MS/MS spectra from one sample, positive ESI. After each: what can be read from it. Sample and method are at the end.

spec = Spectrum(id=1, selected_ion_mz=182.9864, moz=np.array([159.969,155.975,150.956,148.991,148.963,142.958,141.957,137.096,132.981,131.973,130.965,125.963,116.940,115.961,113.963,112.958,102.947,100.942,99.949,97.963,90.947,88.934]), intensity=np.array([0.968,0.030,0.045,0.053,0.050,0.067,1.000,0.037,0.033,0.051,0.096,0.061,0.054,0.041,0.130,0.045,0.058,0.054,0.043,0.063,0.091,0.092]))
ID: Likely inorganic or metal-containing ion. Estimated probability 0.80. RT 45 s.

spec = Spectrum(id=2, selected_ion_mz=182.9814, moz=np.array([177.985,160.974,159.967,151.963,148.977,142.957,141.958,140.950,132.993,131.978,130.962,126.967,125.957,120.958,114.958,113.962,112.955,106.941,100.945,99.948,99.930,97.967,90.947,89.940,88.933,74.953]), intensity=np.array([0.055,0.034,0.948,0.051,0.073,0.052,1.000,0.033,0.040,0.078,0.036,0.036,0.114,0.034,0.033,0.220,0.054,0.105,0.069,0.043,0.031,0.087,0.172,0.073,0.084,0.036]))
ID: Likely inorganic or metal-containing ion. Estimated probability 0.80. RT 59 s.

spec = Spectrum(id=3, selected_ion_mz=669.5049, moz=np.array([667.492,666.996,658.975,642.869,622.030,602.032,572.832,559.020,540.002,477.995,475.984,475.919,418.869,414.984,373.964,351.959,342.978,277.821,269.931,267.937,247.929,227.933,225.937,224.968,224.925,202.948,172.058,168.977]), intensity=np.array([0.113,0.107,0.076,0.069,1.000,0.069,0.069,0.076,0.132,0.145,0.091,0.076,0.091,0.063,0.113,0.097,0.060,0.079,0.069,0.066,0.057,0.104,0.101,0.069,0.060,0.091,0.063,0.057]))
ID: Likely inorganic or metal-containing ion. Estimated probability 0.65. RT 67 s.

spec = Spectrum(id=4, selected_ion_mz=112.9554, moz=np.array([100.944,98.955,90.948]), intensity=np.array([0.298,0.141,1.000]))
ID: Best ion formula, uncertain: C2H3Cl2O+. Some main peaks are unassigned, so the spectrum may be mixed. RT 97 s.

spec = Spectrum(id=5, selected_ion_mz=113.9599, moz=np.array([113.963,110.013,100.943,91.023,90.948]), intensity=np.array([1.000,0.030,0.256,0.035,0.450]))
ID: Likely inorganic or metal-containing ion. Estimated probability 0.65. RT 175 s.

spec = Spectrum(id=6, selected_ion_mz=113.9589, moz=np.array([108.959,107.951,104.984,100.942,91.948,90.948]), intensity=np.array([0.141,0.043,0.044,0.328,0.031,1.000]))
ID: Likely inorganic or metal-containing ion. Estimated probability 0.80. RT 201 s.

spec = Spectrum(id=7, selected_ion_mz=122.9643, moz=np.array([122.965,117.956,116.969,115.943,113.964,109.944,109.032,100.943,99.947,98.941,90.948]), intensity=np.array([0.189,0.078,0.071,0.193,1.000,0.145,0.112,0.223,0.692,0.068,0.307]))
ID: Likely inorganic or metal-containing ion. Estimated probability 0.80. RT 247 s.

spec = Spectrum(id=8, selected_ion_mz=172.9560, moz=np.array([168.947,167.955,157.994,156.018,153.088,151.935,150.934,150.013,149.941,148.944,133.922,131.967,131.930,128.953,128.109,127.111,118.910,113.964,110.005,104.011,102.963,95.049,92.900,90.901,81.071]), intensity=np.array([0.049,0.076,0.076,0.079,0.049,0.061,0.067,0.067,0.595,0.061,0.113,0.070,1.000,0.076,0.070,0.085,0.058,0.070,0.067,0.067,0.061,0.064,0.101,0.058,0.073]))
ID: Likely inorganic or metal-containing ion. Estimated probability 0.80. RT 262 s.

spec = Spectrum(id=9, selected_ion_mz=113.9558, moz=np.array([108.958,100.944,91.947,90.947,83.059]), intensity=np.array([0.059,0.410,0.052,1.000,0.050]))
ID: Likely inorganic or metal-containing ion. Estimated probability 0.80. RT 270 s.

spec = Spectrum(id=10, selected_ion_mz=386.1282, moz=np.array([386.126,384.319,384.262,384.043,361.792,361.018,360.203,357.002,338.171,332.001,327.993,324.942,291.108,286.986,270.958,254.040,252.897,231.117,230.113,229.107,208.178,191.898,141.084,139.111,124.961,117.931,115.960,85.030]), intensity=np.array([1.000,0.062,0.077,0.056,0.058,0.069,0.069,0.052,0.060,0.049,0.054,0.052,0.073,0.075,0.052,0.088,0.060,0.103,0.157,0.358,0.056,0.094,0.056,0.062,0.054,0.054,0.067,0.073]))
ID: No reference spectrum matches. No confident formula. RT 277 s.

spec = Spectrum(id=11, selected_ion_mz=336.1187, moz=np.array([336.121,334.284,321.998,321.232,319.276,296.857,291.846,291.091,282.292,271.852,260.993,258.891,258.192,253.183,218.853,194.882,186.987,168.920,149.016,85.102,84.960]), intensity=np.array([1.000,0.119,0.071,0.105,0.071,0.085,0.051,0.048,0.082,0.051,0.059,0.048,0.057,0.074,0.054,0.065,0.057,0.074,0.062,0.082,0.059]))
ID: The ion is C18H19NNaO4+. This ion alone may not settle the call. RT 286 s.

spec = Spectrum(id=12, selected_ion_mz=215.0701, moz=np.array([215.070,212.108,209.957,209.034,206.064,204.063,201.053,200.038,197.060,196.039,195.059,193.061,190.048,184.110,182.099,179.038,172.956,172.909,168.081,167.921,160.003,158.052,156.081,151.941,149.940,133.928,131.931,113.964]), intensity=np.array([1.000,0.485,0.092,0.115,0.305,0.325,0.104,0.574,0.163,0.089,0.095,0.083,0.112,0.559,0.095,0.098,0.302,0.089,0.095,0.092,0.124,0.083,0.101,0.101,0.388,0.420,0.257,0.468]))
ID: Best ion formula, uncertain: C13H11O3+. Some main peaks are unassigned, so the spectrum may be mixed. RT 291 s.

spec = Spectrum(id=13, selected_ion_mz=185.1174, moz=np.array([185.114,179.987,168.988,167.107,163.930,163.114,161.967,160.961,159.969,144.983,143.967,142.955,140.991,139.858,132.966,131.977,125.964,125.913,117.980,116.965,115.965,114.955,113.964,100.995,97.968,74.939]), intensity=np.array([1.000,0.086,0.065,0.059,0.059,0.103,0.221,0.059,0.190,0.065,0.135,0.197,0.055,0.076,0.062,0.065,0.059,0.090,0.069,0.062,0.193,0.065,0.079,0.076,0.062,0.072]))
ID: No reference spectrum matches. No confident formula. Neutral losses: H2O to 167.107. RT 293 s.

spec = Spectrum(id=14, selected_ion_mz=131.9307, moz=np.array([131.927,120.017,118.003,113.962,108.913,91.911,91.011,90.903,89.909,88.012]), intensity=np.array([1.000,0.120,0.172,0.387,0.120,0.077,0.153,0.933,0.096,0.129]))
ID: Likely inorganic or metal-containing ion. Estimated probability 0.65. RT 296 s.

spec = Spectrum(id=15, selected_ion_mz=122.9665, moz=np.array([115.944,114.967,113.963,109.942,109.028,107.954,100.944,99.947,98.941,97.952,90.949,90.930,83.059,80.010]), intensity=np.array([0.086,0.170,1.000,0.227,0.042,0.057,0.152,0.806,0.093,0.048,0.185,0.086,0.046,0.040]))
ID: Likely inorganic or metal-containing ion. Estimated probability 0.80. RT 317 s.

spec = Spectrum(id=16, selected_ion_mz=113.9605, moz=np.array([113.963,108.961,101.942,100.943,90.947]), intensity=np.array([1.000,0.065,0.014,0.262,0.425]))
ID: Likely inorganic or metal-containing ion. This scan alone may not settle the call. Estimated probability 0.65. RT 322 s.

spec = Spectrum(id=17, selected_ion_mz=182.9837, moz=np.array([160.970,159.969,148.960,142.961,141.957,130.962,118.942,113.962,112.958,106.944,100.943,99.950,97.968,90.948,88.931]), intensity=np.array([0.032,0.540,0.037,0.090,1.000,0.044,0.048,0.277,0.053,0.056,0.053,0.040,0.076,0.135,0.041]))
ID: Likely inorganic or metal-containing ion. Estimated probability 0.80. RT 324 s.

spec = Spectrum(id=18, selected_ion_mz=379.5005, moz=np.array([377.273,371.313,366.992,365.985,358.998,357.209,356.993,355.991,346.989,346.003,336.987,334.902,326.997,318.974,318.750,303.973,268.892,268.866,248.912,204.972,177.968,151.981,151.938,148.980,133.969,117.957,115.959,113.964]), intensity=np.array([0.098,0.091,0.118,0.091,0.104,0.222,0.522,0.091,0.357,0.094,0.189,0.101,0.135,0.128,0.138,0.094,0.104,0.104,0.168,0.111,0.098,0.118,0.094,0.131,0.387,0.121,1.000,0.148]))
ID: Likely inorganic or metal-containing ion. Estimated probability 0.65. RT 343 s.

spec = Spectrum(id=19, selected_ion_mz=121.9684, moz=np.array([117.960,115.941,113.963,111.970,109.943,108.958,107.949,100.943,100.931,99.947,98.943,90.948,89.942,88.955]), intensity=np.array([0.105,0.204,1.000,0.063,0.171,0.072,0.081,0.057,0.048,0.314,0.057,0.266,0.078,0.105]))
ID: Likely inorganic or metal-containing ion. Estimated probability 0.80. RT 345 s.
